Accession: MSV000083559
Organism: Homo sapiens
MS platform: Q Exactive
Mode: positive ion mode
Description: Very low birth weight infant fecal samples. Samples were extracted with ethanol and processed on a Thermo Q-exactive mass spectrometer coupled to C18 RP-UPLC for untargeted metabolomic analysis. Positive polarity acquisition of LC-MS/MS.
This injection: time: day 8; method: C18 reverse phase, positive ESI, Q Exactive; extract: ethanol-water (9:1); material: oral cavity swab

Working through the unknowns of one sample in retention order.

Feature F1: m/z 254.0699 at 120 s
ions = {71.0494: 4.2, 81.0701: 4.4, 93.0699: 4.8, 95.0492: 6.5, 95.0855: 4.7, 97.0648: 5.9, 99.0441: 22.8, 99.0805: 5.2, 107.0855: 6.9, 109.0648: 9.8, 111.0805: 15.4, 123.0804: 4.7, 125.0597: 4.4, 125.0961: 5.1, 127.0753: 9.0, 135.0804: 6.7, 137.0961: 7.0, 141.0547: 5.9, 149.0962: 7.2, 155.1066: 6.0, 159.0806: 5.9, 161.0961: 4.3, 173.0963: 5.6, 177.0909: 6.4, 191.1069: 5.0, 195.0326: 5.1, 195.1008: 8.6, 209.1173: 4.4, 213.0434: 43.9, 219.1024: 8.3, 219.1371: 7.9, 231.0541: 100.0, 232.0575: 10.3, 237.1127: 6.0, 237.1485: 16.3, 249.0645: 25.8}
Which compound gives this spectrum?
Likely metal adduct ion. (p = 0.54)

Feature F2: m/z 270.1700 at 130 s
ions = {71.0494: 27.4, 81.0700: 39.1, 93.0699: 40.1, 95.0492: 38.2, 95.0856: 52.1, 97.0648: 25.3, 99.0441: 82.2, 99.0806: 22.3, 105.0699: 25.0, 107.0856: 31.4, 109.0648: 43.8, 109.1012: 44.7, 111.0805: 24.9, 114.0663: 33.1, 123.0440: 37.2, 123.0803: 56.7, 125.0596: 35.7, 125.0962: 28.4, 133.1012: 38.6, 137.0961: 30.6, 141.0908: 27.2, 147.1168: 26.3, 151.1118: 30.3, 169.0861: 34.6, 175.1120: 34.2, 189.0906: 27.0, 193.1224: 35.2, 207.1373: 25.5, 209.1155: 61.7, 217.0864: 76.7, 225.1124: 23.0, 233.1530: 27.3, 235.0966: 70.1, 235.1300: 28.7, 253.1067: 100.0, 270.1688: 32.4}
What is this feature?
Tentative composition C14H24NO4+. This ion alone may not settle the call. (p = 0.84).
Fragment ions: 270.1688 C14H24NO4+ (precursor); 225.1124 C12H17O4+ (loss of C2H7N); 207.1373 C13H19O2+ (loss of CH5NO2); 193.1224 C12H17O2+ (loss of C2H7NO2); 189.0906 C12H13O2+ (loss of C2H11NO2); 175.1120 C12H15O+ (loss of C2H9NO3); 169.0861 C9H13O3+; 151.1118 C10H15O+; 147.1168 C11H15+; 141.0908 C8H13O2+; 137.0961 C9H13O+; 133.1012 C10H13+; 125.0962 C8H13O+; 125.0596 C7H9O2+; 123.0803 C8H11O+; 123.0440 C7H7O2+; 111.0805 C7H11O+; 109.1012 C8H13+; 109.0648 C7H9O+; 107.0856 C8H11+; 105.0699 C8H9+; 99.0806 C6H11O+; 99.0441 C5H7O2+; 97.0648 C6H9O+; 95.0856 C7H11+; 95.0492 C6H7O+; 93.0699 C7H9+; 81.0700 C6H9+; 71.0494 C4H7O+

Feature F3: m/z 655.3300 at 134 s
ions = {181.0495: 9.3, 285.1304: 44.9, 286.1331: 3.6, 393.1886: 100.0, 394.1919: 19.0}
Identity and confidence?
Tentative composition C32H48N4NaO9+. (p = 0.51)

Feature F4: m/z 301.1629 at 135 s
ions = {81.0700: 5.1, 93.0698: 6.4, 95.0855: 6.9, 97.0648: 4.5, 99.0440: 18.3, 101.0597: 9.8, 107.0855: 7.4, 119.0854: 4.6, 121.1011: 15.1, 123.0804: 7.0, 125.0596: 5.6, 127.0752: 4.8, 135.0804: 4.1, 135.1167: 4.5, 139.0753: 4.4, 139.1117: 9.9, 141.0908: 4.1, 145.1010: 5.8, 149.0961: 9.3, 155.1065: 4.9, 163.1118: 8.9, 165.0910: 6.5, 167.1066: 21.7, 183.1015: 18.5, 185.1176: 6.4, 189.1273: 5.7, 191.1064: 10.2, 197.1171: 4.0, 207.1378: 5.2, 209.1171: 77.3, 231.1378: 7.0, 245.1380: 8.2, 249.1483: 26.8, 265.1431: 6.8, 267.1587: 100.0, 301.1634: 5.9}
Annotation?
Composition C15H25O6+; not identified further. (p = 0.93).
Fragment ions: 301.1634 C15H25O6+ (precursor); 265.1431 C15H21O4+ (loss of 2 H2O); 245.1380 C12H21O5+ (loss of C3H4O); 209.1171 C12H17O3+ (loss of C3H8O3); 207.1378 C13H19O2+ (loss of C2H6O4); 197.1171 C11H17O3+; 191.1064 C12H15O2+; 189.1273 C13H17O+; 185.1176 C10H17O3+; 183.1015 C10H15O3+; 167.1066 C10H15O2+; 165.0910 C10H13O2+; 163.1118 C11H15O+; 155.1065 C9H15O2+; 149.0961 C10H13O+; 145.1010 C11H13+; 141.0908 C8H13O2+; 139.1117 C9H15O+; 139.0753 C8H11O2+; 135.1167 C10H15+; 135.0804 C9H11O+; 127.0752 C7H11O2+; 125.0596 C7H9O2+; 123.0804 C8H11O+; 121.1011 C9H13+; 119.0854 C9H11+; 107.0855 C8H11+; 101.0597 C5H9O2+; 99.0440 C5H7O2+; 97.0648 C6H9O+; 95.0855 C7H11+; 93.0698 C7H9+; 81.0700 C6H9+

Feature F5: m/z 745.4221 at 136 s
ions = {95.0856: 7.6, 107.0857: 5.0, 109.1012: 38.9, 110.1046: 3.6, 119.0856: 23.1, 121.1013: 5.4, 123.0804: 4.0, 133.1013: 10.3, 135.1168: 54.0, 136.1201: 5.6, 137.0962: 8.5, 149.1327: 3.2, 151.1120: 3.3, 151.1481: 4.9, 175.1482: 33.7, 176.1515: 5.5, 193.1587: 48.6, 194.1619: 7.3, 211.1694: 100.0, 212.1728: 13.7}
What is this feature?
[M+Na]+ of C32H66O17; a weak lead is HO-PEG16-OH, OCCOCCOCCOCCOCCOCCOCCOCCOCCOCCOCCOCCOCCOCCOCCOCCO or something close to it. A better scan would help confirm this. (p = 0.66).
Fragment ions: 211.1694 C13H23O2+; 193.1587 C13H21O+; 175.1482 C13H19+; 151.1481 C11H19+; 137.0962 C9H13O+; 135.1168 C10H15+; 133.1013 C10H13+; 121.1013 C9H13+; 119.0856 C9H11+; 109.1012 C8H13+; 107.0857 C8H11+; 95.0856 C7H11+
Candidates for C32H66O17 [M+Na]+, with the chance of each: 30% HO-PEG16-OH, OCCOCCOCCOCCOCCOCCOCCOCCOCCOCCOCCOCCOCCOCCOCCOCCO; 70% not listed

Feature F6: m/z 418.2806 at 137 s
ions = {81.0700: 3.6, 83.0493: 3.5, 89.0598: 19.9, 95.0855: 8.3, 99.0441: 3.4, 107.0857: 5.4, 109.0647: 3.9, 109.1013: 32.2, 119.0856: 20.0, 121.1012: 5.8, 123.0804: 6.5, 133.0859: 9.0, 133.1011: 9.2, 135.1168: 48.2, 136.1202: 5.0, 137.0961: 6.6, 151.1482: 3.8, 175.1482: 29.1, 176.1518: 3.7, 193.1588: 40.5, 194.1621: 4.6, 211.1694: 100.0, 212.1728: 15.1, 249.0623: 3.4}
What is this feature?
Likely formula C21H36O7 ([M+NH4]+, ion C21H40NO7+). (p = 0.88).
Fragment ions: 211.1694 C13H23O2+; 193.1588 C13H21O+; 175.1482 C13H19+; 137.0961 C9H13O+; 135.1168 C10H15+; 133.1011 C10H13+; 133.0859 C6H13O3+; 123.0804 C8H11O+; 121.1012 C9H13+; 119.0856 C9H11+; 109.1013 C8H13+; 107.0857 C8H11+; 95.0855 C7H11+; 89.0598 C4H9O2+

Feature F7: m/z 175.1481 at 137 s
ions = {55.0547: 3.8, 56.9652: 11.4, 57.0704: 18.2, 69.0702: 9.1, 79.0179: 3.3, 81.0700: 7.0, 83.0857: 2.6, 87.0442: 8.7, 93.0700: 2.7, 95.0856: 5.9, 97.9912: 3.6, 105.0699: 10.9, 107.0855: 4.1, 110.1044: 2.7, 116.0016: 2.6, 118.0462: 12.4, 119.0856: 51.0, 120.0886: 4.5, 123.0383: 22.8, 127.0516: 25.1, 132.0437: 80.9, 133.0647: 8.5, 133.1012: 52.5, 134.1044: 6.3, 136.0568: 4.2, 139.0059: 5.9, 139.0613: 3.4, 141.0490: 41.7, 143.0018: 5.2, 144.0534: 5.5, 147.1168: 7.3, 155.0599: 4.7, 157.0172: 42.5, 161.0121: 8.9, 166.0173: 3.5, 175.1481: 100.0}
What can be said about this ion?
Tentative composition C13H19+.

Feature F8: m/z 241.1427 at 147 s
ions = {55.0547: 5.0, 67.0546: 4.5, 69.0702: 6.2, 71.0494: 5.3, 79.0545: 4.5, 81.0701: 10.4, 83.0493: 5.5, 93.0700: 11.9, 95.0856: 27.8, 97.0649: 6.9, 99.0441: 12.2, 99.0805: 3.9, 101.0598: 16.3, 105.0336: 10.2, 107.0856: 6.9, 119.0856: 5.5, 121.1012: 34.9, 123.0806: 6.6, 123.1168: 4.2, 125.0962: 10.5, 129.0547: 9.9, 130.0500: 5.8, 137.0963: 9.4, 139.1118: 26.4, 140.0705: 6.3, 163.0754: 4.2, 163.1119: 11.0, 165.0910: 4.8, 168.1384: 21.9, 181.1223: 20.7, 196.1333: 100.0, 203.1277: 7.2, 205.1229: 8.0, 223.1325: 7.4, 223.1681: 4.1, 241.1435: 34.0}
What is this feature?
Tentative composition C13H21O4+. (p = 0.87).
Fragment ions: 241.1435 C13H21O4+ (precursor); 223.1325 C13H19O3+ (loss of H2O); 205.1229 C13H17O2+ (loss of 2 H2O); 203.1277 C10H19O4+ (loss of C3H2); 181.1223 C11H17O2+ (loss of C2H4O2); 165.0910 C10H13O2+ (loss of C3H8O2); 163.1119 C11H15O+ (loss of C2H6O3); 163.0754 C10H11O2+ (loss of C3H10O2); 139.1118 C9H15O+; 137.0963 C9H13O+; 129.0547 C6H9O3+; 125.0962 C8H13O+; 123.1168 C9H15+; 123.0806 C8H11O+; 121.1012 C9H13+; 119.0856 C9H11+; 107.0856 C8H11+; 105.0336 C7H5O+; 101.0598 C5H9O2+; 99.0441 C5H7O2+; 97.0649 C6H9O+; 95.0856 C7H11+; 93.0700 C7H9+; 83.0493 C5H7O+; 81.0701 C6H9+; 79.0545 C6H7+; 71.0494 C4H7O+; 69.0702 C5H9+; 67.0546 C5H7+; 55.0547 C4H7+
Candidates for C13H20O4 [M+H]+, with the chance of each: 4% bis(prop-2-enyl) heptanedioate, C=CCOC(=O)CCCCCC(=O)OCC=C; 3% C#CCOC(=O)CCCCCCCCC(=O)O (in silico); 3% 9-acetyloxynona-2,7-dienyl acetate, CC(=O)OCC=CCCCC=CCOC(C)=O; 90% not listed

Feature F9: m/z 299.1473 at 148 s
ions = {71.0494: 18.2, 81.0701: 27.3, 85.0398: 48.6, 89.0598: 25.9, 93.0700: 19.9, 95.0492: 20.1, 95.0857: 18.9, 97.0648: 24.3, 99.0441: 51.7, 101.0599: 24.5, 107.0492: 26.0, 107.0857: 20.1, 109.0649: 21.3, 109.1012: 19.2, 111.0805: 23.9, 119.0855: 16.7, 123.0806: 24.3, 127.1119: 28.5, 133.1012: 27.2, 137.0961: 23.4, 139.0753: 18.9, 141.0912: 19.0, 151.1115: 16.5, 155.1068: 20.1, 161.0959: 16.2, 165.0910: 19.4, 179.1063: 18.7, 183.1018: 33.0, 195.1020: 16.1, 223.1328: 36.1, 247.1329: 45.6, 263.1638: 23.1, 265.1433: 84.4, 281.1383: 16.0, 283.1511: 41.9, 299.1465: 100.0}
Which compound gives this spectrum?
Losses from the precursor: H2O to 281.1383, C6H10O5 to 137.0961, C6H12O6 to 119.0855. Small ions: 133.1012 C10H13+, 119.0855 C9H11+, 109.1012 C8H13+, 107.0857 C8H11+, 95.0857 C7H11+, 93.0700 C7H9+, 89.0598 C4H9O2+, 85.0398 C3H5N2O+, 81.0701 C6H9+. Often a marker: 89.0598 (polyethylene glycol unit); isomers are possible. No formula scored well. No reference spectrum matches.

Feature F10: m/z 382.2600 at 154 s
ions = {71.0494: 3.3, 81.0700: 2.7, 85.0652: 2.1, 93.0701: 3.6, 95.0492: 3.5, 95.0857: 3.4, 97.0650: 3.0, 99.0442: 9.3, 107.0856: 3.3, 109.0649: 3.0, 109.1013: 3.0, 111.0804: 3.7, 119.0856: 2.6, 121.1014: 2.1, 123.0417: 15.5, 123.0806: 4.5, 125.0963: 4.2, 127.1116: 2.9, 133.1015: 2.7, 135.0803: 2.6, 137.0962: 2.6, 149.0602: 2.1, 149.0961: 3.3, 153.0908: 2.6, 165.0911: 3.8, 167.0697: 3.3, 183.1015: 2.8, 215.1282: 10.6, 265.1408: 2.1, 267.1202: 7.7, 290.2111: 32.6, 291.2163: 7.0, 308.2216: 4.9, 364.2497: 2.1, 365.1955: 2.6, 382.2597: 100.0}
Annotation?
Tentative composition C21H36NO5+. (p = 0.73).
Fragment ions: 382.2597 C21H36NO5+ (precursor); 364.2497 C21H34NO4+ (loss of H2O); 308.2216 C18H30NO3+ (loss of C3H6O2); 290.2111 C18H28NO2+ (loss of C3H8O3); 215.1282 C11H19O4+; 183.1015 C10H15O3+; 167.0697 C9H11O3+; 165.0911 C10H13O2+; 153.0908 C9H13O2+; 149.0961 C10H13O+; 149.0602 C9H9O2+; 137.0962 C9H13O+; 135.0803 C9H11O+; 133.1015 C10H13+; 127.1116 C8H15O+; 125.0963 C8H13O+; 123.0806 C8H11O+; 121.1014 C9H13+; 119.0856 C9H11+; 111.0804 C7H11O+; 109.1013 C8H13+; 109.0649 C7H9O+; 107.0856 C8H11+; 99.0442 C5H7O2+; 97.0650 C6H9O+; 95.0857 C7H11+; 95.0492 C6H7O+; 93.0701 C7H9+; 85.0652 C5H9O+; 81.0700 C6H9+; 71.0494 C4H7O+

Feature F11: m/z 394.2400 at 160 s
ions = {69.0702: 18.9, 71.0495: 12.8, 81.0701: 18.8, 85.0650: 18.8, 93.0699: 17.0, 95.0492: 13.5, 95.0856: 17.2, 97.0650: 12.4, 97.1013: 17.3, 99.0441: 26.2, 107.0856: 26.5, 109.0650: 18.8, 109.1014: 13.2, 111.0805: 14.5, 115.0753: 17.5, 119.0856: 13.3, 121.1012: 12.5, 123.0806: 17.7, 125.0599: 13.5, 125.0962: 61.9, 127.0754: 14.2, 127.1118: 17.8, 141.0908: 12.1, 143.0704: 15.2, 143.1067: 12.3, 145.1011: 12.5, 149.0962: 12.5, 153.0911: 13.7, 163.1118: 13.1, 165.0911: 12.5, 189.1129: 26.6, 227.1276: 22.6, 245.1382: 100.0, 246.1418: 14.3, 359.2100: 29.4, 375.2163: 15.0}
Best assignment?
Small ions: 145.1011 C11H13+, 121.1012 C9H13+, 119.0856 C9H11+, 109.1014 C8H13+, 107.0856 C8H11+, 97.1013 C7H13+, 95.0856 C7H11+, 93.0699 C7H9+, 81.0701 C6H9+, 71.0495 C4H7O+, 69.0702 C5H9+. No formula scored well. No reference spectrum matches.

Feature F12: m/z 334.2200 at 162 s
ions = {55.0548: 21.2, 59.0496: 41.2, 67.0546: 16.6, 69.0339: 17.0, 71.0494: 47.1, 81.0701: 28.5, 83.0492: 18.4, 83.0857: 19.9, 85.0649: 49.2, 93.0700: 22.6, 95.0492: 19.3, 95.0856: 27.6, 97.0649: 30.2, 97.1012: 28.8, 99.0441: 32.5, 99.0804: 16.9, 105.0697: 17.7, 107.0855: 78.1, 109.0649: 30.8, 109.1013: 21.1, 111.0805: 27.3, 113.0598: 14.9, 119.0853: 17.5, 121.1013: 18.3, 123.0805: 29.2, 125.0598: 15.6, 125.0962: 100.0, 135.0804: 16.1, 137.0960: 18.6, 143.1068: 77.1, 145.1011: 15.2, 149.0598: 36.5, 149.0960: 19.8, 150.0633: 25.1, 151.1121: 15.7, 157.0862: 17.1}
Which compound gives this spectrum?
Tentative composition C16H32NO6+. This ion alone may not settle the call. (p = 0.52).
Fragment ions: 157.0862 C8H13O3+; 151.1121 C10H15O+; 149.0960 C10H13O+; 149.0598 C9H9O2+; 145.1011 C11H13+; 143.1068 C8H15O2+; 137.0960 C9H13O+; 135.0804 C9H11O+; 125.0962 C8H13O+; 125.0598 C7H9O2+; 123.0805 C8H11O+; 121.1013 C9H13+; 119.0853 C9H11+; 113.0598 C6H9O2+; 111.0805 C7H11O+; 109.1013 C8H13+; 109.0649 C7H9O+; 107.0855 C8H11+; 105.0697 C8H9+; 99.0804 C6H11O+; 99.0441 C5H7O2+; 97.1012 C7H13+; 97.0649 C6H9O+; 95.0856 C7H11+; 95.0492 C6H7O+; 93.0700 C7H9+; 85.0649 C5H9O+; 83.0857 C6H11+; 83.0492 C5H7O+; 81.0701 C6H9+; 71.0494 C4H7O+; 69.0339 C4H5O+; 67.0546 C5H7+; 59.0496 C3H7O+; 55.0548 C4H7+

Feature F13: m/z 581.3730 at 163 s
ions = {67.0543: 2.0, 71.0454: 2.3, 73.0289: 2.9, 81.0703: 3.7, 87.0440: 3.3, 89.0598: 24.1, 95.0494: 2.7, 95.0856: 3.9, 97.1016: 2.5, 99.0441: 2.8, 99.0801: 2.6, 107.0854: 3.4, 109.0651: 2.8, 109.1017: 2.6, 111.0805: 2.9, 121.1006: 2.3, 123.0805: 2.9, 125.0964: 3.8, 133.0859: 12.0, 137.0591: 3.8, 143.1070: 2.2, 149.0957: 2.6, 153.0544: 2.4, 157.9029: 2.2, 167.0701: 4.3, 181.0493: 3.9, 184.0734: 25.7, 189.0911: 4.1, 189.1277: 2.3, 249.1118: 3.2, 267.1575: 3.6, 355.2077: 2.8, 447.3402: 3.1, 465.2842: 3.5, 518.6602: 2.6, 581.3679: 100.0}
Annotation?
Small ions: 121.1006 C9H13+, 109.1017 C8H13+, 107.0854 C8H11+, 97.1016 C7H13+, 95.0856 C7H11+, 89.0598 C4H9O2+, 87.0440 C4H7O2+, 81.0703 C6H9+, 73.0289 C3H5O2+, 67.0543 C5H7+. Often a marker: 89.0598 (polyethylene glycol unit); isomers are possible. No formula scored well. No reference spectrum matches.

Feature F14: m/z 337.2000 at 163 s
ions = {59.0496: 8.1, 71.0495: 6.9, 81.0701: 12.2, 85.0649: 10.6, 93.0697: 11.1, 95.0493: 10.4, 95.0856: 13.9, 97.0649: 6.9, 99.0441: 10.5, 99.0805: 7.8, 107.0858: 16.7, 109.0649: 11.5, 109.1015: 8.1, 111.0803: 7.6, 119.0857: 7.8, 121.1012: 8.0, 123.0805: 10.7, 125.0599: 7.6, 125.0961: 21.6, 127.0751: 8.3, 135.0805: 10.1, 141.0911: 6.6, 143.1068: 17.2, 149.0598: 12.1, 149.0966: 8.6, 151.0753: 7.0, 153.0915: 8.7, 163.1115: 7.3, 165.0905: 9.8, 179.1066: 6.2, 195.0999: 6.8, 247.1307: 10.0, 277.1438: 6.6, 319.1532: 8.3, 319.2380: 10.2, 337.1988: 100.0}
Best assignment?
Tentative composition C19H29O5+. This ion alone may not settle the call. (p = 0.63).
Fragment ions: 337.1988 C19H29O5+ (precursor); 277.1438 C16H21O4+ (loss of C3H8O); 179.1066 C11H15O2+; 165.0905 C10H13O2+; 163.1115 C11H15O+; 153.0915 C9H13O2+; 151.0753 C9H11O2+; 149.0966 C10H13O+; 149.0598 C9H9O2+; 143.1068 C8H15O2+; 141.0911 C8H13O2+; 135.0805 C9H11O+; 127.0751 C7H11O2+; 125.0961 C8H13O+; 125.0599 C7H9O2+; 123.0805 C8H11O+; 121.1012 C9H13+; 119.0857 C9H11+; 111.0803 C7H11O+; 109.1015 C8H13+; 109.0649 C7H9O+; 107.0858 C8H11+; 99.0805 C6H11O+; 99.0441 C5H7O2+; 97.0649 C6H9O+; 95.0856 C7H11+; 95.0493 C6H7O+; 93.0697 C7H9+; 85.0649 C5H9O+; 81.0701 C6H9+; 71.0495 C4H7O+; 59.0496 C3H7O+

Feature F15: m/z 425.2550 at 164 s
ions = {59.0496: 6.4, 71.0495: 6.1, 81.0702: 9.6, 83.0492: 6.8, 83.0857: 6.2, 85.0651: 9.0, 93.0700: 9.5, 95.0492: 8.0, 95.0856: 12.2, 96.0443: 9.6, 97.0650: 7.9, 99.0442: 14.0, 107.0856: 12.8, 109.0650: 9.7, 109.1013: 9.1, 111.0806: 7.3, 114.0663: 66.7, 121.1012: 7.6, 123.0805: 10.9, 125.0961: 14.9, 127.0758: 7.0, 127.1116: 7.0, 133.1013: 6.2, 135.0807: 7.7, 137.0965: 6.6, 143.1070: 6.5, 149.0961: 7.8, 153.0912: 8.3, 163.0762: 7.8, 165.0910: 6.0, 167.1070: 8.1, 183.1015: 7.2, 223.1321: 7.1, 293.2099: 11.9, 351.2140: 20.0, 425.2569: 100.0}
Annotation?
Small ions: 137.0965 C9H13O+, 133.1013 C10H13+, 127.0758 C7H11O2+, 121.1012 C9H13+, 109.1013 C8H13+, 107.0856 C8H11+, 95.0856 C7H11+, 93.0700 C7H9+, 83.0857 C6H11+, 81.0702 C6H9+, 59.0496 C3H7O+. Ranked ion formulas (unconfirmed): C24H33N4O3+ (94% of fragment height). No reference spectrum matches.

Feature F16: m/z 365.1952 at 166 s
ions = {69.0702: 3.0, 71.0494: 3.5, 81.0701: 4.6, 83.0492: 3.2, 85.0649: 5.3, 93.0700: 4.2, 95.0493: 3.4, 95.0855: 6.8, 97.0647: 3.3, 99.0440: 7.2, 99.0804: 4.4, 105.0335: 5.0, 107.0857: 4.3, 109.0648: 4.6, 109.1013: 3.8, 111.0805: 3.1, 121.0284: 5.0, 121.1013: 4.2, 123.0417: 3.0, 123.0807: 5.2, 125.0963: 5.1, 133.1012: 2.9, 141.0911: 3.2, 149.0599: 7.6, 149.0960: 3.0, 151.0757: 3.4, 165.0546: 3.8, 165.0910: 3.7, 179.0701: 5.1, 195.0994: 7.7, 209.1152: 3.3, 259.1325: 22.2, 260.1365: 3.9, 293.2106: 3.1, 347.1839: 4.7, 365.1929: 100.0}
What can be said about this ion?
Losses from the precursor: H2O to 347.1839. Small ions: 133.1012 C10H13+, 121.1013 C9H13+, 109.1013 C8H13+, 107.0857 C8H11+, 95.0855 C7H11+, 93.0700 C7H9+, 81.0701 C6H9+, 69.0702 C5H9+. No formula scored well. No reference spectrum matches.
